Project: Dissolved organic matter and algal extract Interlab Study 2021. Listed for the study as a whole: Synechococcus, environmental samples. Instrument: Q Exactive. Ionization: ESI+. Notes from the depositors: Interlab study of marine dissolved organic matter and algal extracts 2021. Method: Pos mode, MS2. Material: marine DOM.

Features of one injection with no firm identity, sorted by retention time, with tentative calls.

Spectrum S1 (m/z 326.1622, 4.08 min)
peakList = [(119.087,169,"C9H11+"),(124.077,275,"C7H10NO+"),(133.103,154),(138.093,153,"C8H12NO+"),(145.103,154),(147.082,184,"C10H11O+"),(159.082,153,"C11H11O+"),(161.098,185,"C11H13O+"),(166.088,194,"C9H12NO2+"),(173.098,171,"C12H13O+"),(175.114,272,"C12H15O+"),(177.092,178,"C11H13O2+"),(182.051,335),(189.093,157,"C12H13O2+"),(202.125,195,"C13H16NO+"),(203.108,347,"C13H15O2+"),(206.119,161,"C12H16NO2+"),(208.031,357),(220.099,199,"C12H14NO3+"),(234.115,240,"C13H16NO3+ (loss of C3H8O3)"),(248.095,250,"C13H14NO4+ (loss of C3H10O2)"),(248.131,152,"C14H18NO3+ (loss of C2H6O3)"),(262.111,196,"C14H16NO4+ (loss of C2H8O2)"),(262.147,223,"C15H20NO3+ (loss of CH2O2 + H2O)"),(266.106,163,"C13H16NO5+ (loss of C3H8O)"),(275.106,283),(280.121,249,"C14H18NO5+ (loss of C2H6O)"),(280.157,407,"C15H22NO4+ (loss of CH2O2)"),(290.106,188),(293.116,219),(294.098,164),(307.131,321),(308.116,551),(308.153,436,"C16H22NO5+ (loss of H2O)"),(309.148,171),(326.163,999,"precursor")]
Which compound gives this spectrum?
Likely formula C16H23NO6 ([M+H]+, ion C16H24NO6+). (p = 0.73)

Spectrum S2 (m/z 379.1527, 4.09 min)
peakList = [(70.067,135,"C4H8N+"),(83.051,134,"C5H7O+"),(84.046,147,"C4H6NO+"),(86.098,185,"C5H12N+"),(95.051,135,"C6H7O+"),(109.066,146,"C7H9O+"),(110.062,119,"C6H8NO+"),(120.082,525,"C8H10N+"),(124.077,159,"C7H10NO+"),(126.056,118,"C6H8NO2+"),(136.077,146,"C8H10NO+"),(137.061,118,"C8H9O2+"),(138.056,116,"C7H8NO2+"),(157.103,115,"C12H13+"),(159.082,112,"C11H11O+"),(180.103,140,"C10H14NO2+"),(187.113,112),(227.110,127,"C15H15O2+"),(273.119,115),(287.130,112,"C17H19O4+ (loss of CH4N2O3)"),(301.118,140,"C13H19NO7+•"),(302.107,139,"C16H16NO5+ (loss of C2H7NO2)"),(315.130,172),(316.123,145,"C17H18NO5+ (loss of CH5NO2)"),(319.130,214),(333.144,205),(334.134,157),(343.127,119),(344.115,133),(347.127,358,"C17H19N2O6+ (loss of CH4O)"),(360.149,118),(361.141,448),(361.180,187),(362.129,317,"C18H20NO7+ (loss of NH3)"),(362.166,200),(379.153,999,"precursor")]
Which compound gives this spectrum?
Ion formula probably C18H23N2O7+. This ion alone may not settle the call. (p = 0.61)

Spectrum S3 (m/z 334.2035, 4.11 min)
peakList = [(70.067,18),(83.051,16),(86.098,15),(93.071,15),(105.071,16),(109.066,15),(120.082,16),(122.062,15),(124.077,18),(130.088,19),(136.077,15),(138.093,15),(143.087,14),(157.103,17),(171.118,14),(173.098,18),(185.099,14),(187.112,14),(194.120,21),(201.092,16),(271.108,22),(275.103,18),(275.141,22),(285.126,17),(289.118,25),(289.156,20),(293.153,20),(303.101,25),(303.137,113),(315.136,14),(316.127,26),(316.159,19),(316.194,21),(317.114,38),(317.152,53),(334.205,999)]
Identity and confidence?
Ion formula probably C19H28NO4+. This scan alone may not settle the call.

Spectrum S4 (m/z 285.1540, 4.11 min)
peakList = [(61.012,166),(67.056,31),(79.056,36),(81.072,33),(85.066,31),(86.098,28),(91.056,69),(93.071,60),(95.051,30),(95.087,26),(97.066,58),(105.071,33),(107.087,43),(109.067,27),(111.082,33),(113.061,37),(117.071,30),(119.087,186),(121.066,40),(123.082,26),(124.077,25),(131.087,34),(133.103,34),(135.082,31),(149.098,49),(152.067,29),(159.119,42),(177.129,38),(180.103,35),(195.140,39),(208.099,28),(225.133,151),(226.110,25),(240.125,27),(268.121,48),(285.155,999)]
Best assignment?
Losses from the precursor: C2H4O2 to 225.133. Fragments with one fitting formula: 149.098 C10H13O+, 121.066 C8H9O+, 119.087 C9H11+, 113.061 C6H9O2+, 111.082 C7H11O+, 109.067 C7H9O+, 107.087 C8H11+, 105.071 C8H9+, 97.066 C6H9O+, 95.087 C7H11+, 95.051 C6H7O+, 93.071 C7H9+, 91.056 C7H7+, 86.098 C5H12N+, 85.066 C5H9O+, 81.072 C6H9+, 79.056 C6H7+, 67.056 C5H7+. Possible markers: 91.056 (benzyl or tropylium), 86.098 (leucine or isoleucine immonium).

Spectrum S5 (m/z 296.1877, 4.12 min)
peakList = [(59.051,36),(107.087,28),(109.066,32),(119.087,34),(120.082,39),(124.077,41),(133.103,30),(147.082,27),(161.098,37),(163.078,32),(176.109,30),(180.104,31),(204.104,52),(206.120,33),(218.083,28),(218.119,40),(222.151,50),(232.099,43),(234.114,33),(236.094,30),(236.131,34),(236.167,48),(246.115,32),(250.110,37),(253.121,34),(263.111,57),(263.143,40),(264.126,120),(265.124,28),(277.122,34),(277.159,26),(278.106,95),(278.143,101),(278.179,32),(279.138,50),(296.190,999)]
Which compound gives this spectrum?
Ion formula probably C16H26NO4+.

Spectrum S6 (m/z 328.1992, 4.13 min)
peakList = [(59.051,216,"C3H7O+"),(87.046,30),(89.061,346,"C4H9O2+ from *CCOCCO"),(103.041,26),(103.077,20),(117.056,999,"C5H9O3+"),(118.060,40),(133.087,171),(161.082,60,"C7H13O4+"),(177.114,53,"C8H17O4+ from *CCOCCOCCOCCO"),(310.130,44),(311.174,111,"C13H27O8+ (loss of NH3)")]
Best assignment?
[M+NH4]+ of C13H26O8, probably COC(=O)COCCOCCOCCOCCOCCO. Likely class: Carboxylic acids and derivatives. (p = 0.71).
Candidates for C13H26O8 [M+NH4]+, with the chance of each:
COC(=O)COCCOCCOCCOCCOCCO 71%
something else 29%

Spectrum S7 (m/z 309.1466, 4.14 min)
peakList = [(84.046,63,"C4H6NO+"),(86.098,50,"C5H12N+"),(88.041,59,"C3H6NO2+"),(102.057,58,"C4H8NO2+"),(120.082,318,"C8H10N+"),(124.077,87,"C7H10NO+"),(136.077,64,"C8H10NO+"),(145.103,53),(150.079,999),(161.098,55,"C11H13O+"),(162.078,64,"C6H12NO4+"),(173.098,57,"C12H13O+"),(180.104,128,"C10H14NO2+"),(189.092,52),(190.087,62),(203.108,55,"C13H15O2+"),(204.103,58,"C12H14NO2+"),(218.120,81,"C13H16NO2+ (loss of C2H5NO3)"),(231.118,88),(232.099,93,"C13H14NO3+ (loss of C2H7NO2)"),(246.115,131,"C14H16NO3+ (loss of CH5NO2)"),(248.131,62,"C14H18NO3+ (loss of CH3NO2)"),(249.126,73,"C13H17N2O3+ (loss of C2H4O2)"),(250.109,67,"C13H16NO4+ (loss of C2H5NO)"),(263.141,85,"C14H19N2O3+ (loss of CH2O2)"),(264.126,130,"C14H18NO4+ (loss of CH3NO)"),(274.110,64,"C15H16NO4+ (loss of H2O + NH3)"),(277.121,145,"C14H17N2O4+ (loss of CH4O)"),(278.106,79,"C14H16NO5+ (loss of CH5N)"),(291.099,60),(291.136,217,"C15H19N2O4+ (loss of H2O)"),(291.173,118),(292.085,82),(292.121,244,"C15H18NO5+ (loss of NH3)"),(292.157,77),(309.148,607,"precursor")]
What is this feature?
Likely formula C15H20N2O5 ([M+H]+, ion C15H21N2O5+). This scan alone may not settle the call. (p = 0.89)

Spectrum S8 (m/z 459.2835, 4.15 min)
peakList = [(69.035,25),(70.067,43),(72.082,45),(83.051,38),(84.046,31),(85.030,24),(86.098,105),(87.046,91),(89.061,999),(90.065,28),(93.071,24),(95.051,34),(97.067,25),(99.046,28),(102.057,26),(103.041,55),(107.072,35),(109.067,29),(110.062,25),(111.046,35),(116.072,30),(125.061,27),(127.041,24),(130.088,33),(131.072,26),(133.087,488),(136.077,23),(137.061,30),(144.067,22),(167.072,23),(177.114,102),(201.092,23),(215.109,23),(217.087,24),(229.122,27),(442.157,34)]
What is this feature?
Fragments with one fitting formula: 103.041 C4H7O3+, 89.061 C4H9O2+, 87.046 C4H7O2+, 86.098 C5H12N+. Possible markers: 89.061 (polyethylene glycol unit).

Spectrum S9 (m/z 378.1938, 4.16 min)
peakList = [(69.035,63,"C4H5O+"),(70.067,55,"C4H8N+"),(83.051,62,"C5H7O+"),(86.098,52,"C5H12N+"),(95.051,63,"C6H7O+"),(97.066,54,"C6H9O+"),(99.046,55,"C5H7O2+"),(109.066,66,"C7H9O+"),(111.046,68,"C6H7O2+"),(119.087,70,"C9H11+"),(124.077,67,"C7H10NO+"),(157.103,60,"C12H13+"),(159.082,54,"C11H11O+"),(164.072,56,"C9H10NO2+"),(173.098,70,"C12H13O+"),(185.098,55,"C13H13O+"),(197.098,56,"C14H13O+"),(208.136,61,"C12H18NO2+"),(213.093,68,"C14H13O2+"),(227.109,59,"C15H15O2+"),(243.090,62),(269.121,54,"C17H17O3+"),(273.119,56,"C19H15NO+•"),(301.118,86),(315.131,81),(317.151,60),(319.131,89),(329.116,61),(333.144,109),(346.140,54),(347.127,138),(359.164,63),(360.151,98),(361.142,254),(361.180,75),(378.195,999,"precursor")]
What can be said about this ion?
Ion formula probably C20H28NO6+. This ion alone may not settle the call. (p = 0.77)

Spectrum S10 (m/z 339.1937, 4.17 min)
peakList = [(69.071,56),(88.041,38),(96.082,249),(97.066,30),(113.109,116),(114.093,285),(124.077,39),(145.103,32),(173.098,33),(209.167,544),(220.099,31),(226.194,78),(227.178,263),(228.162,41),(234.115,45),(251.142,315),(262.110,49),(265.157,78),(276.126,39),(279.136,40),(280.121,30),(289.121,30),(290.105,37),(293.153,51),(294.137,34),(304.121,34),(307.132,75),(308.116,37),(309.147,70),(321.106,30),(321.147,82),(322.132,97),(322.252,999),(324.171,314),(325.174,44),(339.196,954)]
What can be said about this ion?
Fragments with one fitting formula: 114.093 C6H12NO+, 113.109 C6H13N2+, 96.082 C6H10N+, 69.071 C5H9+.

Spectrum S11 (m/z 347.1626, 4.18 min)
peakList = [(70.067,46,"C4H8N+"),(83.051,42,"C5H7O+"),(86.098,107,"C5H12N+"),(95.051,42,"C6H7O+"),(97.067,35,"C6H9O+"),(102.057,61,"C4H8NO2+"),(107.087,40,"C8H11+"),(109.067,42,"C7H9O+"),(110.062,41,"C6H8NO+"),(111.046,46,"C6H7O2+"),(113.061,35,"C6H9O2+"),(119.087,36,"C9H11+"),(137.061,40,"C8H9O2+"),(141.068,42,"C6H9N2O2+"),(146.119,41,"C7H16NO2+"),(163.077,36,"C10H11O2+"),(173.096,50),(175.076,37,"C11H11O2+"),(184.962,36),(185.098,36,"C13H13O+"),(201.091,42),(241.102,111),(242.106,46),(255.113,44),(273.124,69),(287.141,110),(301.117,41),(301.150,36),(302.144,40),(303.174,39,"C17H23N2O3+ (loss of CO2)"),(315.137,722,"C17H19N2O4+ (loss of CH4O)"),(316.140,106),(329.116,110),(329.151,120),(330.139,69),(347.164,999,"precursor")]
Best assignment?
Ion formula probably C18H23N2O5+. (p = 0.64)

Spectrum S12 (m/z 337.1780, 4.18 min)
peakList = [(109.066,65,"C7H9O+"),(110.062,66,"C6H8NO+"),(124.077,106,"C7H10NO+"),(145.103,65),(159.082,70,"C11H11O+"),(173.098,89,"C12H13O+"),(180.104,68,"C10H14NO2+"),(185.098,72,"C13H13O+"),(188.108,66,"C12H14NO+"),(189.092,67,"C12H13O2+"),(199.113,65,"C14H15O+"),(216.104,68,"C13H14NO2+"),(232.098,101,"C13H14NO3+"),(246.115,101,"C14H16NO3+ (loss of C3H9NO2)"),(248.130,68,"C14H18NO3+ (loss of C3H7NO2)"),(259.109,72),(260.095,114,"C14H14NO4+ (loss of C3H11NO)"),(260.131,72,"C15H18NO3+ (loss of C2H7NO2)"),(273.119,83),(274.111,92,"C15H16NO4+ (loss of C2H9NO)"),(276.127,73,"C15H18NO4+ (loss of C2H7NO)"),(277.120,132,"C14H17N2O4+ (loss of C3H8O)"),(278.106,87,"C14H16NO5+ (loss of C3H9N)"),(287.105,79),(291.134,115),(292.122,106,"C15H18NO5+ (loss of C2H7N)"),(302.106,65),(305.116,212),(305.152,140,"C16H21N2O4+ (loss of CH4O)"),(306.101,94),(318.138,81),(319.131,276),(319.169,154,"C17H23N2O4+ (loss of H2O)"),(320.117,199),(320.153,132,"C17H22NO5+ (loss of NH3)"),(337.180,999,"precursor")]
Which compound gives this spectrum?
Ion formula probably C17H25N2O5+. (p = 0.72)

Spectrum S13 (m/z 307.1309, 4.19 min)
peakList = [(97.066,100,"C6H9O+"),(109.066,78,"C7H9O+"),(124.077,108,"C7H10NO+"),(131.087,76,"C10H11+"),(135.082,74),(138.092,74,"C8H12NO+"),(140.072,125,"C7H10NO2+"),(145.103,104),(154.088,77,"C8H12NO2+"),(159.082,76,"C11H11O+"),(173.098,105,"C12H13O+"),(190.125,78,"C12H16NO+"),(201.091,94),(202.088,127,"C12H12NO2+"),(216.104,86,"C13H14NO2+ (loss of C2H5NO3)"),(218.120,100,"C13H16NO2+ (loss of C2H3NO3)"),(220.099,107,"C12H14NO3+ (loss of C3H5NO2)"),(230.084,189,"C13H12NO3+ (loss of C2H7NO2)"),(230.120,91,"C14H16NO2+ (loss of CH3NO3)"),(233.133,120),(244.098,76),(246.114,110,"C14H16NO3+ (loss of CH3NO2)"),(247.110,216,"C13H15N2O3+ (loss of C2H4O2)"),(247.149,99),(248.094,111,"C13H14NO4+ (loss of C2H5NO)"),(248.131,335,"C14H18NO3+ (loss of CHNO2)"),(261.124,188),(261.162,85),(262.109,151,"C14H16NO4+ (loss of CH3NO)"),(275.106,184,"C14H15N2O4+ (loss of CH4O)"),(275.142,436),(289.121,295,"C15H17N2O4+ (loss of H2O)"),(289.157,653),(290.106,216,"C15H16NO5+ (loss of NH3)"),(290.143,113),(307.132,999,"precursor")]
Identity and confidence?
Ion formula probably C15H19N2O5+. This ion alone may not settle the call. (p = 0.65)

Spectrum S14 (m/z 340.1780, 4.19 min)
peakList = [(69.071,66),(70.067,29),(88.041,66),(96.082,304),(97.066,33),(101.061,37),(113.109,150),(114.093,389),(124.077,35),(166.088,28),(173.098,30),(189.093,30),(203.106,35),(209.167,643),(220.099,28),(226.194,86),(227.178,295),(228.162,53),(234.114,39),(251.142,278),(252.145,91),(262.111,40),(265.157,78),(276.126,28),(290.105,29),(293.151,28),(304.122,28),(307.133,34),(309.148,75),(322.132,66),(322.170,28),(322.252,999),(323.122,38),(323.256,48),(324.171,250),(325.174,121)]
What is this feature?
Fragments with one fitting formula: 114.093 C6H12NO+, 113.109 C6H13N2+, 96.082 C6H10N+, 88.041 C3H6NO2+, 69.071 C5H9+.

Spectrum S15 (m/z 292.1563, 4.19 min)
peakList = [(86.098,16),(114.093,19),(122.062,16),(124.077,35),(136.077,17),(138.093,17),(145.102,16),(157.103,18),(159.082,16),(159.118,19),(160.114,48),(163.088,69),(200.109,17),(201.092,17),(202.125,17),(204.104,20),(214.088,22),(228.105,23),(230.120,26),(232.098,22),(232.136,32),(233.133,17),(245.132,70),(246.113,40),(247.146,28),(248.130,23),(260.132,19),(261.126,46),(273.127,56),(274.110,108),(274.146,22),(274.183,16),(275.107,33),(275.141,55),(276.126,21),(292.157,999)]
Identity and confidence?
Ion formula probably C16H22NO4+. This scan alone may not settle the call.
